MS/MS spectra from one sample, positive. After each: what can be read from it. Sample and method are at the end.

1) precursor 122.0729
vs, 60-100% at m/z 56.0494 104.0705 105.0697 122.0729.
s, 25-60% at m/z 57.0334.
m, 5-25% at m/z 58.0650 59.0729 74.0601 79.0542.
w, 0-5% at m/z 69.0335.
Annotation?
Small ions: 105.0697 C8H9+, 79.0542 C6H7+, 58.0650 C3H8N+, 57.0334 C3H5O+. The spectrum may be mixed. RT 113 s. Collision energy 50.

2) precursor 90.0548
vs, 60-100% at m/z 44.0494 [C2H6N+ loss of CH2O2].
w, 0-5% at m/z 42.5906 44.8934 53.2537 61.6982 63.0604 66.2816 73.5987 82.9329 84.1237.
Identity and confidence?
Likely formula C3H7NO2 ([M+H]+, ion C3H8NO2+). (p = 0.83). RT 113 s. Collision energy 50.
Possible structures for C3H7NO2 [M+H]+ (probability): Alanine, CC(N)C(=O)O 0.34; not listed 0.66

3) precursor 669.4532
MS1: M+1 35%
vs, 60-100% at m/z 86.0966 [C5H12N+] 183.1490 [C10H19N2O+] 211.1438 [C11H19N2O2+].
s, 25-60% at m/z 86.0489 146.8216 229.1562 [C14H19N3+•].
Best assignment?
Ion formula probably C33H61N6O8+. A better scan would help confirm this. (p = 0.71). RT 114 s. Collision energy 50.

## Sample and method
Organism: Escherichia coli
MS platform: Thermo Orbitrap Exploris 240
Dose: 4x MIC
Strain: clinical isolate
Time: 2 h
Material: culture supernatant
Dataset: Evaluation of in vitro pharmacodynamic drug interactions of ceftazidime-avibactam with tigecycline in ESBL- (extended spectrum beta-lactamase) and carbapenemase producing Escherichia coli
